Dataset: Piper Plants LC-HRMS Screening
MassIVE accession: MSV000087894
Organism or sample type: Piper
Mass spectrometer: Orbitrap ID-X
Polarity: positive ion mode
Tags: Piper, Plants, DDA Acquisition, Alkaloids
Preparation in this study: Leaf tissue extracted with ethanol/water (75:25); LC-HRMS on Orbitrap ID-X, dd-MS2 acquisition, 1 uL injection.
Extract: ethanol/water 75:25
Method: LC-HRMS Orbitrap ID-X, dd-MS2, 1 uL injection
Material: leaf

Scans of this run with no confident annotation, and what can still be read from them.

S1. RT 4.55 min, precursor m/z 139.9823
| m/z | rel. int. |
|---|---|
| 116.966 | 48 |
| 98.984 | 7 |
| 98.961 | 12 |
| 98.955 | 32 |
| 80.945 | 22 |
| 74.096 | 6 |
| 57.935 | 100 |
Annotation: Likely inorganic or metal-containing ion.

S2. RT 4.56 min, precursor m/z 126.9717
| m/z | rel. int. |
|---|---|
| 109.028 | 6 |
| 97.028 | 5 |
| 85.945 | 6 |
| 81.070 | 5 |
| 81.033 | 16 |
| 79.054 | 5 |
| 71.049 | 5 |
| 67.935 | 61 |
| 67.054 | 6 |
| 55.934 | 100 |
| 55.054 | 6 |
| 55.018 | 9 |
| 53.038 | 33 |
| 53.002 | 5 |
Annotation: Likely iron adduct ion: FeC3H5NO+.

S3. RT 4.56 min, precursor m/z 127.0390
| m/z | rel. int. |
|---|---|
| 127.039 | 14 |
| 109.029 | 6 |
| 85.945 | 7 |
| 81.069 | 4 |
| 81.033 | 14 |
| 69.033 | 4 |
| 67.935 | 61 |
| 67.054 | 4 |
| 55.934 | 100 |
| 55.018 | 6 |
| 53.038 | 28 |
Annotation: Mass differences fit CH2O2 to 81.033, C2H2O3 to 53.038. Composition C6H7O3+; not identified further. Some main peaks are unassigned, so the spectrum may be mixed.

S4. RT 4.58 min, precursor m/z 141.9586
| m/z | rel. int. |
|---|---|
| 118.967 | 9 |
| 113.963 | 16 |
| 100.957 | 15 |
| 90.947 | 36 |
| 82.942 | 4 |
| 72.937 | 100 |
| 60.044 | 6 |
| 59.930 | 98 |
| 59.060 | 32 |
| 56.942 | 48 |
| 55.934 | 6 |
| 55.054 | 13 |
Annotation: Likely inorganic or metal-containing ion.

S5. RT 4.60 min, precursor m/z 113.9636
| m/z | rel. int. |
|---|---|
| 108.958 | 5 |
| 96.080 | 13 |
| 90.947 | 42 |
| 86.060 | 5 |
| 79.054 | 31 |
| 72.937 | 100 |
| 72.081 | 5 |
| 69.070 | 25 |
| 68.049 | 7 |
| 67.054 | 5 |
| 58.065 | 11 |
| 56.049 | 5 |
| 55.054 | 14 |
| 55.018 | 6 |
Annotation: Likely iron adduct ion: FeC2H4NO+.

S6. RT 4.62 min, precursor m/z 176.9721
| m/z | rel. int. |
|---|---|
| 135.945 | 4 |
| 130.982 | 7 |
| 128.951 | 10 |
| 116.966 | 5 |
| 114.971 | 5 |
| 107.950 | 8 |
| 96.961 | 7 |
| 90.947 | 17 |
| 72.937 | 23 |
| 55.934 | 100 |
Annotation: Likely inorganic or metal-containing ion.

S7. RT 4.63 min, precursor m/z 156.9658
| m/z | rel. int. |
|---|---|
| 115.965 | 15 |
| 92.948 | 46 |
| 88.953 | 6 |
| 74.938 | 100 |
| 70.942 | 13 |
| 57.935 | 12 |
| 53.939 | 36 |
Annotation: Likely inorganic or metal-containing ion.

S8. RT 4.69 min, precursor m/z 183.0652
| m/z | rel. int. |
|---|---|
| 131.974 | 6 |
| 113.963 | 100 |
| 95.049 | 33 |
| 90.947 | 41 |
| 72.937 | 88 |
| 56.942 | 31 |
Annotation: Composition C9H11O4+; not identified further. Some main peaks are unassigned, so the spectrum may be mixed.

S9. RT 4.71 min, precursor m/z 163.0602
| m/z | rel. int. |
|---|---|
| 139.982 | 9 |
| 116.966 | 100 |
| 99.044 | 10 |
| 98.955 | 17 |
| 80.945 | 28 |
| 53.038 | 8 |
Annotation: Mass differences fit CH2O2 + H2O to 99.044. Composition C6H11O5+; not identified further. Some main peaks are unassigned, so the spectrum may be mixed.

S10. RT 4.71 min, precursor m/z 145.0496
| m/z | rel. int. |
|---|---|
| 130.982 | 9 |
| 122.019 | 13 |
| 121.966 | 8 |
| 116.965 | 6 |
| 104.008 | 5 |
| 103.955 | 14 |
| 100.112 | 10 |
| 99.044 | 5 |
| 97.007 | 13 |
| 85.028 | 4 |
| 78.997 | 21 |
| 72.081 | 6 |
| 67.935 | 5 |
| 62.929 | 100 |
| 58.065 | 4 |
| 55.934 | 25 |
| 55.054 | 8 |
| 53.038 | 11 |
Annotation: Composition C6H9O4+; not identified further. Possibly formed in the source. Some main peaks are unassigned, so the spectrum may be mixed.

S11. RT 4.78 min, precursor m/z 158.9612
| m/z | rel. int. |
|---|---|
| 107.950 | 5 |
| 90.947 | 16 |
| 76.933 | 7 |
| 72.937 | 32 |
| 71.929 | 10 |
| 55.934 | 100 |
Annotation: Likely inorganic or metal-containing ion.

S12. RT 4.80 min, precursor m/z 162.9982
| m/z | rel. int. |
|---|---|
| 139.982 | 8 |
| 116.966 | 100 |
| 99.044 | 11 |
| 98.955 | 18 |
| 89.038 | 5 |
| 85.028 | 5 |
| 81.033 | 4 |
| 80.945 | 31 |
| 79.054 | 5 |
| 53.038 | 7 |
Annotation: Likely inorganic or metal-containing ion. A better scan would help confirm this.

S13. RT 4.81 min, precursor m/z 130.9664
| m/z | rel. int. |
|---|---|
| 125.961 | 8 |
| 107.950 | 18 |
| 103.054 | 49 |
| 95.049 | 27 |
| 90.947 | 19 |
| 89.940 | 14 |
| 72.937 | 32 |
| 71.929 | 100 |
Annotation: Likely inorganic or metal-containing ion.

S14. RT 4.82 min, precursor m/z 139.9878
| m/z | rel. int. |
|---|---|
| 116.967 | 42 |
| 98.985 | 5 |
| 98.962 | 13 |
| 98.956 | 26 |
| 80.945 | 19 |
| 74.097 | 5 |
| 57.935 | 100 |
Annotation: Likely inorganic or metal-containing ion.

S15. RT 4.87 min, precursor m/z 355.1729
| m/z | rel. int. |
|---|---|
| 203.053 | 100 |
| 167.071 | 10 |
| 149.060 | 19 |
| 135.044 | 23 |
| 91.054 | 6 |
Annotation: Fragment formulas: 203.053 C6H12NaO6+, 135.044 C8H7O2+. Tentative composition C16H28NaO7+.
Candidates for C16H28O7 [M+Na]+, with the chance of each: CC(C)C1(OC2OC(CO)C(O)C(O)C2O)CC=C(CO)CC1, p=0.28; none of these, p=0.72

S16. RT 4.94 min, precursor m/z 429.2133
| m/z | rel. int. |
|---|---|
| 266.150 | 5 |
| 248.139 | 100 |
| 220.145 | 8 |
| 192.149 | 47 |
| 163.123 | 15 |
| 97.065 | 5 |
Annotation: By mass alone: 163.123 C10H15N2+. Formula candidates: C22H29N4O5+ (score 0.73, explains 100%); C19H31N6NaO2P+ (score 0.20, explains 100%). If right, neutral C22H28N4O5, [M+H]+. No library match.
